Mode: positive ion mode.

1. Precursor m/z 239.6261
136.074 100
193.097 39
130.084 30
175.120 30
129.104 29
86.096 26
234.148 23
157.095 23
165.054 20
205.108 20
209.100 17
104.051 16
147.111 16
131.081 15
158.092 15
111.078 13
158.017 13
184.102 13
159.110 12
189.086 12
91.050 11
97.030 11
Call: No formula scored well. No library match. It comes off at 49 s.

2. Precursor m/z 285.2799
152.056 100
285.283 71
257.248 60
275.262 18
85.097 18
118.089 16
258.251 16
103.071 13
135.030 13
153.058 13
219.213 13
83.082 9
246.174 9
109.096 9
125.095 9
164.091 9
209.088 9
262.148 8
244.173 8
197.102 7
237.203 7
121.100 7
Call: Precursor loses C2H4 to 257.248. No formula scored well. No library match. It comes off at 49 s.

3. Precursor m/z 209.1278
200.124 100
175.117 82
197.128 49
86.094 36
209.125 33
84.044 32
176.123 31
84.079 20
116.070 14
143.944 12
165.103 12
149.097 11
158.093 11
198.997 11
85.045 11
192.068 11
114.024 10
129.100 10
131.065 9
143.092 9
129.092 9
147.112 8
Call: Small ions: 116.070 C5H10NO2+, 84.044 C4H6NO+. No formula scored well. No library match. It comes off at 50 s.

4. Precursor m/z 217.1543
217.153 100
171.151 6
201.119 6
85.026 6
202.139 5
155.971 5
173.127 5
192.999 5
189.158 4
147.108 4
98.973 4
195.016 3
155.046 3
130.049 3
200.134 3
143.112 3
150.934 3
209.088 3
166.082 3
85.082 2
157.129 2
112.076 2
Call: The ion is C10H21N2O3+. This scan alone may not settle the call. It comes off at 50 s.

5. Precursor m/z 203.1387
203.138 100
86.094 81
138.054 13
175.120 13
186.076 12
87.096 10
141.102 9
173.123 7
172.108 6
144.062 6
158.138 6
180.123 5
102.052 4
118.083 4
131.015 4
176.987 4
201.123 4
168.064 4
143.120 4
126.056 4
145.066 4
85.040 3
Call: C9H19N2O3+; most likely C9H18N2O3 as [M+H]+. No structure assigned. It comes off at 45 s.

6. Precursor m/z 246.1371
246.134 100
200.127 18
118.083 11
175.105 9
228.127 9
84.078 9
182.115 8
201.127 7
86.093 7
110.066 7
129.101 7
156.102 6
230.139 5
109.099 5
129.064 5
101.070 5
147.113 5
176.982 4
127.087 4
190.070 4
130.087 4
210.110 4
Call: Precursor loses H2O to 228.127. Small ions: 101.070 C4H9N2O+. No formula scored well. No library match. It comes off at 49 s.

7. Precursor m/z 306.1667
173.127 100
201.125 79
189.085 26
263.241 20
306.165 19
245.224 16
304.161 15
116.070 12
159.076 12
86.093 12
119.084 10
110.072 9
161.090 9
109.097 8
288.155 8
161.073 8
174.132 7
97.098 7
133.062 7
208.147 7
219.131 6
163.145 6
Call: Best ion formula, uncertain: C12H24N3O6+. This scan alone may not settle the call. It comes off at 47 s.

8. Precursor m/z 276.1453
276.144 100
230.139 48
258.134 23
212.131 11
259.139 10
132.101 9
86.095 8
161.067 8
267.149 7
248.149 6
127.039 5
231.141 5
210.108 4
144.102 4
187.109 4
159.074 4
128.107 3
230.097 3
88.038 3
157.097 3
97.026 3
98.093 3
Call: Best ion formula, uncertain: C12H22NO6+. This scan alone may not settle the call. It comes off at 44 s.

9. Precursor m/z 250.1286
204.086 100 C8H14NO5+ loss of C2H6O
138.053 73 C7H8NO2+
186.075 61 C8H12NO4+ loss of C2H8O2
136.061 51
126.054 29 C6H8NO2+
168.064 24 C8H10NO3+ loss of C2H10O3
137.044 22 C4H9O5+
86.094 21
150.056 20
205.090 19
84.041 17
144.066 17
120.076 16
250.131 15
156.072 13
96.041 11
127.036 11
136.042 9
236.803 8
197.102 8 C7H17O6+ loss of C3H3N
98.058 8
204.050 8
Call: Tentatively CCOC1OC(CO)C(O)C(O)C1NC(C)=O (C10H19NO6, [M+H]+). Likely class: Organooxygen compounds. This scan alone may not settle the call. It comes off at 47 s.
Candidates for C10H19NO6 [M+H]+, with the chance of each: CCOC1OC(CO)C(O)C(O)C1NC(C)=O (0.57); other (0.43)

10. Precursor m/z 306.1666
173.128 100 C8H17N2O2+
201.123 59 C9H17N2O3+
288.156 33
189.081 25
304.159 20
245.221 18
263.237 17
95.084 13 C7H11+
187.101 12
109.098 11
258.143 11 C11H20N3O4+ loss of CH4O2
128.107 10 C7H14NO+
226.984 10
110.070 10 C5H8N3+
144.086 10
215.102 9 C9H15N2O4+ loss of C3H9NO2
161.133 9
207.172 9
272.114 9
147.107 8
133.054 8
116.069 8 C5H10NO2+
Call: Best ion formula, uncertain: C12H24N3O6+. This scan alone may not settle the call. It comes off at 46 s.
Candidates for C12H23N3O6 [M+H]+, with the chance of each: Thr-Val-Ser, CC(C)C(NC(=O)C(N)C(C)O)C(=O)NC(CO)C(=O)O (0.09); Ser-Leu-Ser, CC(C)CC(NC(=O)C(N)CO)C(=O)NC(CO)C(=O)O (0.07); Ser-Ile-Ser, CCC(C)C(NC(=O)C(N)CO)C(=O)NC(CO)C(=O)O (0.05); Ser-Thr-Val, CC(C)C(NC(=O)C(NC(=O)C(N)CO)C(C)O)C(=O)O (0.04); other (0.75)

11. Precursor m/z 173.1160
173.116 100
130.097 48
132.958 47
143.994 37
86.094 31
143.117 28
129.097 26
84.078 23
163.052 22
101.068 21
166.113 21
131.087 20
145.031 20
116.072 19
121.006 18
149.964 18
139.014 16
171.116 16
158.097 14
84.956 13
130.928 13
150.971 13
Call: Small ions: 143.117 C7H15N2O+. No formula scored well. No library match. It comes off at 49 s.

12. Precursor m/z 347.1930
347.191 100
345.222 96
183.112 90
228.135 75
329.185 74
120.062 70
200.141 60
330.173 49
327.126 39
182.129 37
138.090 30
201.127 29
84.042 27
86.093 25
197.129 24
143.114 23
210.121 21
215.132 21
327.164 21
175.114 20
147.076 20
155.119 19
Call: Best ion formula, uncertain: C14H27N4O6+. This scan alone may not settle the call. It comes off at 46 s.

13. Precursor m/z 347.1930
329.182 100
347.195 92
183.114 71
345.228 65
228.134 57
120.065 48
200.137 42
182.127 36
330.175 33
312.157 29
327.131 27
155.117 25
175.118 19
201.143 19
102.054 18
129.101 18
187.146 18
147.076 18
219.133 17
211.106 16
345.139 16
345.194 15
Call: Precursor loses H2O to 329.182. Small ions: 147.076 C5H11N2O3+, 120.065 C4H10NO3+, 102.054 C4H8NO2+. No formula scored well. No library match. It comes off at 45 s.

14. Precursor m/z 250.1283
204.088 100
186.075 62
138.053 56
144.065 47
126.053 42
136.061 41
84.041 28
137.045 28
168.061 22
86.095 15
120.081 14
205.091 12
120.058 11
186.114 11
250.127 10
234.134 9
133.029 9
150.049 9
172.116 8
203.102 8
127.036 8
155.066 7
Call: The ion is C10H20NO6+. This scan alone may not settle the call. It comes off at 46 s.

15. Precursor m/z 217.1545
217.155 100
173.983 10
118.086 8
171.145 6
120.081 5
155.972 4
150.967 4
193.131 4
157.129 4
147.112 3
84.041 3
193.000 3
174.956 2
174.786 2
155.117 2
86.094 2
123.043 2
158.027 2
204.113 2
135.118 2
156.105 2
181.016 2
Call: The ion is C10H21N2O3+. This scan alone may not settle the call. It comes off at 51 s.

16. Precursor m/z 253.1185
136.062 100 C7H8N2O+•
253.116 41 C12H17N2O4+ (precursor)
120.080 38 C8H10N+
137.044 35
182.084 22
175.121 11
86.094 10
138.046 9
226.109 9
117.051 8
121.085 8
137.998 7
115.087 6 C5H11N2O+
243.142 6
177.114 6
164.007 5
101.066 5
157.123 5
130.045 5
137.082 5
218.063 5
88.036 5
Call: C12H17N2O4+; most likely C12H16N2O4 as [M+H]+. No structure assigned. This scan alone may not settle the call. It comes off at 49 s.

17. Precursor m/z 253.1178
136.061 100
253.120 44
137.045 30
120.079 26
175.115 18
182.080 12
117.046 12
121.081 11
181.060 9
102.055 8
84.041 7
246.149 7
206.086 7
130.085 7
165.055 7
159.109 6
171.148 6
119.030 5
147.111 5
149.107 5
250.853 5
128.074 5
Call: Best ion formula, uncertain: C12H17N2O4+. This scan alone may not settle the call. It comes off at 48 s.

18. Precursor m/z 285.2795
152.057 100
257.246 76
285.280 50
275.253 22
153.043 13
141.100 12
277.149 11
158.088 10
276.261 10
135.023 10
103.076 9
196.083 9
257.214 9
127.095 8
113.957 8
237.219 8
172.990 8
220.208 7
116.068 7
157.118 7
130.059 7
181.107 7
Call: Best ion formula, uncertain: C18H37O2+. Some main peaks are unassigned, so the spectrum may be mixed. It comes off at 50 s.

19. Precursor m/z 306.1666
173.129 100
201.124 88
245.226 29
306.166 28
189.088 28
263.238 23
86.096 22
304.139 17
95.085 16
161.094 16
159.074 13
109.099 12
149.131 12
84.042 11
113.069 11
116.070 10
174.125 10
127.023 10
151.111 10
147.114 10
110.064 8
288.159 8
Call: Best ion formula, uncertain: C12H24N3O6+. This scan alone may not settle the call. It comes off at 47 s.

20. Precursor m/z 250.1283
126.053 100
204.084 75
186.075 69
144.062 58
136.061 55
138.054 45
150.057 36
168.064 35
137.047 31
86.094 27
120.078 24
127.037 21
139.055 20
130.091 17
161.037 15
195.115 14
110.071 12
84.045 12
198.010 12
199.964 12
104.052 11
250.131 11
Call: The ion is C10H20NO6+. This scan alone may not settle the call. It comes off at 45 s.

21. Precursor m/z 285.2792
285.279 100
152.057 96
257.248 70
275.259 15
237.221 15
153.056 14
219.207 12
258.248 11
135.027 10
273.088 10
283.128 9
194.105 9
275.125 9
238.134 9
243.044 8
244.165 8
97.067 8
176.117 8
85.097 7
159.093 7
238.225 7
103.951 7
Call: Best ion formula, uncertain: C18H37O2+. It comes off at 47 s.

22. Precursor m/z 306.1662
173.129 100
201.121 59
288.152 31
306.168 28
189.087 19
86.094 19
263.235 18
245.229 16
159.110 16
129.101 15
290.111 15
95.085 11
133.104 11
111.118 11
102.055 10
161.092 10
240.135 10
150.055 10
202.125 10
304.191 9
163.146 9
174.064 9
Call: Best ion formula, uncertain: C12H24N3O6+. It comes off at 45 s.

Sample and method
Organism or sample type: Mus musculus
MS platform: maXis
Preparation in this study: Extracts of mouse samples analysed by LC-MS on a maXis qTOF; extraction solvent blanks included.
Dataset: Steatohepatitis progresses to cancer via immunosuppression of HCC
Tags: HCC, NAFLD, NASH
MassIVE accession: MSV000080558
